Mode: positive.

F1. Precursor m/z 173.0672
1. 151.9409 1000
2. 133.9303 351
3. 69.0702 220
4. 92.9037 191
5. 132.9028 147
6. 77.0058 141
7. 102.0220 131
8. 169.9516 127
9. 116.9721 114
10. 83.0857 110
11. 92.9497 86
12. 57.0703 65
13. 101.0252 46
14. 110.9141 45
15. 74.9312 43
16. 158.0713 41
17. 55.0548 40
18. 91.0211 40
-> By mass alone: 69.0702 C5H9+, 57.0703 C4H9+. Retention 423 s.

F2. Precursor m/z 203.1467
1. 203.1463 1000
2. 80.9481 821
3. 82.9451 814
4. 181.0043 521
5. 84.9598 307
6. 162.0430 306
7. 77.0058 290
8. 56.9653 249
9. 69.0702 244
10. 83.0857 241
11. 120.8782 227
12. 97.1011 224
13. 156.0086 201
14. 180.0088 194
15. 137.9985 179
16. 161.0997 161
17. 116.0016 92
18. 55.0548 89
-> Ion formula probably C11H23OS+. The call may need more than this one scan. Some main peaks are unassigned, so the spectrum may be mixed. Retention 416 s.

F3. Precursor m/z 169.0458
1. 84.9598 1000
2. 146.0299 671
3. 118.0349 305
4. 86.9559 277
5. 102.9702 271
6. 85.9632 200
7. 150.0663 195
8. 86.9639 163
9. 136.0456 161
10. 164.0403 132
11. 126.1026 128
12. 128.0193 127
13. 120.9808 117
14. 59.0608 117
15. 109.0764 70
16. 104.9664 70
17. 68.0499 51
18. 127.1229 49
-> Not annotated. Retention 446 s.

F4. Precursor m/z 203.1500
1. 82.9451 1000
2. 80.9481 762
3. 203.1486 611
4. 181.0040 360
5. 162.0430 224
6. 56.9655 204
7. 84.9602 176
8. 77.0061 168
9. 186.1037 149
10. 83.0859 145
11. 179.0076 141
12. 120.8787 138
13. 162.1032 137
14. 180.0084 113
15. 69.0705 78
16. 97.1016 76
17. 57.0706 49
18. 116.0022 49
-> Unknown. Retention 447 s.

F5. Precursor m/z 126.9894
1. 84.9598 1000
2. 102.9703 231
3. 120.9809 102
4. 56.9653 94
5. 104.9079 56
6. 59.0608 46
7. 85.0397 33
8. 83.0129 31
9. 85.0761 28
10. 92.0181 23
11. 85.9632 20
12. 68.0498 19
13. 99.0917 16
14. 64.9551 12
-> Reads as inorganic or metal-containing ion. Retention 425 s.

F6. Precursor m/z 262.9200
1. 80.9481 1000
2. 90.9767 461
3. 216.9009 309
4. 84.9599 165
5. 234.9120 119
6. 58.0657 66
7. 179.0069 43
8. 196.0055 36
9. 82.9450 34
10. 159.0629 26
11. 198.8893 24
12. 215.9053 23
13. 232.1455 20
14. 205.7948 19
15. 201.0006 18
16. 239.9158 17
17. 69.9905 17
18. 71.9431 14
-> Reads as inorganic or metal-containing ion. Retention 423 s.

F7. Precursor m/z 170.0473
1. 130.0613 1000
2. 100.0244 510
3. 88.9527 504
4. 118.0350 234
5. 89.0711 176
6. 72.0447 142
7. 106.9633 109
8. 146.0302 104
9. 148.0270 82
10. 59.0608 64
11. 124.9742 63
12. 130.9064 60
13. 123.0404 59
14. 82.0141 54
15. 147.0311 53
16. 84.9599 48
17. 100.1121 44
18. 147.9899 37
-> Unassigned. Retention 434 s.

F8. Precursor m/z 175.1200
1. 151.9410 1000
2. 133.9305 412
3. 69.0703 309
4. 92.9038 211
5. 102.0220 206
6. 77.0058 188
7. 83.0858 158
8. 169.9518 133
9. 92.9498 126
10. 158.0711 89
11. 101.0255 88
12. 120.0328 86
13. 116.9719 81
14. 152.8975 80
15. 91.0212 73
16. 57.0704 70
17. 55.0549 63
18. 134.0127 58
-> By mass alone: 83.0858 C6H11+, 69.0703 C5H9+, 57.0704 C4H9+. Retention 452 s.

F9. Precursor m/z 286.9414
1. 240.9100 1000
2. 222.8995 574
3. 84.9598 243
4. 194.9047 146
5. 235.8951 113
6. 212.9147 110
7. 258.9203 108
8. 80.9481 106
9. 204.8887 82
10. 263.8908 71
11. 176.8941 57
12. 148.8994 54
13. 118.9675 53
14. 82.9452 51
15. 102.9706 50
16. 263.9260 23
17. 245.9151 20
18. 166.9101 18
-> Reads as inorganic or metal-containing ion. Retention 422 s.

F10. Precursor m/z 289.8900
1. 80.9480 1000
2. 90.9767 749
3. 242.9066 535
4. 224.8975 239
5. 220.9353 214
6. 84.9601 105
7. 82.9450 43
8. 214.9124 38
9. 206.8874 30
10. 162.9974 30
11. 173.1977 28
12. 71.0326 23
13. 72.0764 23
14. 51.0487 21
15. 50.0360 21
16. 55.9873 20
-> Reads as inorganic or metal-containing ion. Retention 423 s.

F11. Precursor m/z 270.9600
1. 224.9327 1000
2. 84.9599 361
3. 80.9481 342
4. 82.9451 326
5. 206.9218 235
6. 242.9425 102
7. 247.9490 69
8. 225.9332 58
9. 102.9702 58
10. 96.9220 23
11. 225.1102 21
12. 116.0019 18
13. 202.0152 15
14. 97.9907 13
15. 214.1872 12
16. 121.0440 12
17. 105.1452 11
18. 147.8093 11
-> Reads as inorganic or metal-containing ion. Retention 441 s.

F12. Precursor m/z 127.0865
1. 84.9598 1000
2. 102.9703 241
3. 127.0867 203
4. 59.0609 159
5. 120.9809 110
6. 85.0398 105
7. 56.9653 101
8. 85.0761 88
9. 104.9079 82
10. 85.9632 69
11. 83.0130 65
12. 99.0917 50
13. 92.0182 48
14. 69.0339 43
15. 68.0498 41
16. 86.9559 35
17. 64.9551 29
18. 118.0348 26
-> Ion formula C6H11N2O+; adduct and structure open. A better scan would help confirm this. Some main peaks are unassigned, so the spectrum may be mixed. Retention 430 s.

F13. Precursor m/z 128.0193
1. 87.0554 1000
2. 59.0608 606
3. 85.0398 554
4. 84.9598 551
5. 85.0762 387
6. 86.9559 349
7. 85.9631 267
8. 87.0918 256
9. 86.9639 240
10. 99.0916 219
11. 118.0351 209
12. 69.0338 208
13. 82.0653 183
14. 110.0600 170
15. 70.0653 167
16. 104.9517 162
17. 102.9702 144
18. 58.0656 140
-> No annotation. Retention 424 s.

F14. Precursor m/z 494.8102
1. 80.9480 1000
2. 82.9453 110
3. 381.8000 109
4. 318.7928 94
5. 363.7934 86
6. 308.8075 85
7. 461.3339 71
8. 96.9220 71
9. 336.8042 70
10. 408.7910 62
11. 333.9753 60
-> Reads as inorganic or metal-containing ion. Retention 436 s.

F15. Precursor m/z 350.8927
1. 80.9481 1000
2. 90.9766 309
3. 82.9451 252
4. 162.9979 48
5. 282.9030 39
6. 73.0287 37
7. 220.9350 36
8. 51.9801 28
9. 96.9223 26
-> Reads as inorganic or metal-containing ion. Retention 447 s.

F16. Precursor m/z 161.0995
1. 161.0992 1000 C8H17OS+ precursor
2. 69.0702 612 C5H9+ (C3H8OS lost)
3. 77.0058 327 C2H5OS+ (C6H12 lost)
4. 139.0268 182
5. 121.0161 129
6. 91.0212 85 C3H7OS+ (C5H10 lost)
7. 84.9598 81
8. 111.1168 78 C8H15+ (H2OS lost)
9. 62.9902 69 CH3OS+ (C7H14 lost)
10. 55.0548 56 C4H7+
11. 109.1013 52 C8H13+ (H4OS lost)
12. 74.9312 46
13. 57.0704 44 C4H9+
14. 56.9652 42
15. 83.0857 38 C6H11+ (C2H6OS lost)
16. 105.0368 32 C4H9OS+ (C4H8 lost)
17. 67.0545 31 C5H7+ (C3H10OS lost)
18. 73.0108 30 C3H5S+ (C5H12O lost)
-> Ion C8H17OS+, likely [M+H]+ of C8H16OS; structure open. Retention 421 s.
Ranked candidates for C8H16OS [M+H]+: 1-sulfinyloctane, CCCCCCCC=S=O (22%); 3-butyl-1-oxido-2,3,4,5-tetrahydrothiophen-1-ium, CCCCC1CC[S+]([O-])C1 (4%); 2,4,6-trimethylthiane 1-oxide, CC1CC(C)S(=O)C(C)C1 (4%); none of these (70%)

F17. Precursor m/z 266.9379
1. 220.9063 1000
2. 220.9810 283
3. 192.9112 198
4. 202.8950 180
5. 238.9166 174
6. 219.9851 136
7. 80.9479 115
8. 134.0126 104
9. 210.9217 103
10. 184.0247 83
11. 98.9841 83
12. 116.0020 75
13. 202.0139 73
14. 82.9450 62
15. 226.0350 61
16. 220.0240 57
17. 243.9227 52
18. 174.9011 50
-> Reads as inorganic or metal-containing ion. Retention 420 s.

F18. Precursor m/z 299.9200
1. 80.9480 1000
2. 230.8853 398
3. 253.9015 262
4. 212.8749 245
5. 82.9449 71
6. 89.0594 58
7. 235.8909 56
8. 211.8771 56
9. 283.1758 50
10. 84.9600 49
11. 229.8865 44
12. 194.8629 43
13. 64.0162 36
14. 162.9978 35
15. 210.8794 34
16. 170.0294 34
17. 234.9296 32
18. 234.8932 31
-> Reads as inorganic or metal-containing ion. Retention 421 s.

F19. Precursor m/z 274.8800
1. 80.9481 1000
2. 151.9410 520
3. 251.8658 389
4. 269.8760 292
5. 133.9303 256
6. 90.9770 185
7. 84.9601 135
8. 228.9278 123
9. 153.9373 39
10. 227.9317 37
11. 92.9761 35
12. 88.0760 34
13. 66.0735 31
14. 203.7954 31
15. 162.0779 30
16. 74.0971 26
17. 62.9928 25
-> Reads as inorganic or metal-containing ion. Retention 453 s.

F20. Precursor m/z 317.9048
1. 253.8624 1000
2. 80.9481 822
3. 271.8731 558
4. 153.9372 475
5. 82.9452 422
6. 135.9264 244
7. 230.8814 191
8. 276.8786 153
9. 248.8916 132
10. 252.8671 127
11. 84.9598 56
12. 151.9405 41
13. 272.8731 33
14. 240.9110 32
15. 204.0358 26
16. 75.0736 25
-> Reads as inorganic or metal-containing ion. Retention 434 s.

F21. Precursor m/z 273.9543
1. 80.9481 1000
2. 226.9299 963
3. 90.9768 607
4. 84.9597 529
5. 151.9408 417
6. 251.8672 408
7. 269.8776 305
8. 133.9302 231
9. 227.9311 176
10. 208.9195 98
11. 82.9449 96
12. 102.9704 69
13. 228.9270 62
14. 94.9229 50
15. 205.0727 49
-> Reads as inorganic or metal-containing ion. Retention 444 s.

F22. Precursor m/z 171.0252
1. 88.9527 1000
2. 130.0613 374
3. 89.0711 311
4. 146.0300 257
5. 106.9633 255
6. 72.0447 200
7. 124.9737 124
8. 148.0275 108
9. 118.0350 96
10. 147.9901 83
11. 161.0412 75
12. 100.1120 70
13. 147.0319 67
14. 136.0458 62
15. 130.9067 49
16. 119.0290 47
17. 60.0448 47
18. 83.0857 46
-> Unknown. Retention 431 s.

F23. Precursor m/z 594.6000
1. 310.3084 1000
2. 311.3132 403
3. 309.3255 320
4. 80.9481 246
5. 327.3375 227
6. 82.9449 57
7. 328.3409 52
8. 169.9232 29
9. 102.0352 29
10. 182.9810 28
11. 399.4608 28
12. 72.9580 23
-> Ion formula probably C38H77N2O2+. The selected precursor is its M+1 isotope peak. Retention 424 s.

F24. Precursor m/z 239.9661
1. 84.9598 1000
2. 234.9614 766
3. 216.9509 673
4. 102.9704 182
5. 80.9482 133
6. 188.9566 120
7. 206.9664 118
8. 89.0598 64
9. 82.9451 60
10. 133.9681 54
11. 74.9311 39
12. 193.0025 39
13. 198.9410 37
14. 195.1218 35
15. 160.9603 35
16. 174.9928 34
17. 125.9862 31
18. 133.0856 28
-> Reads as inorganic or metal-containing ion. Retention 419 s.

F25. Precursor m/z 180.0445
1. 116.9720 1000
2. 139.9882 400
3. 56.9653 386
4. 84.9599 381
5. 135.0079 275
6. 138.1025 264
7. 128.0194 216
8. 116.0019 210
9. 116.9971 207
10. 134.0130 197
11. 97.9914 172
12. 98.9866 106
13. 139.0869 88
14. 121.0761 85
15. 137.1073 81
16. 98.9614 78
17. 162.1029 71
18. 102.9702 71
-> Unknown. Retention 453 s.

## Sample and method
Source given for the study: environmental samples
MS platform: Q Exactive
Preparation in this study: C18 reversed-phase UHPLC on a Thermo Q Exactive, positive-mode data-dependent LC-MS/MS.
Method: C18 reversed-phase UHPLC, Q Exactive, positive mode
Study: EMP 500 Metabolomics
Repository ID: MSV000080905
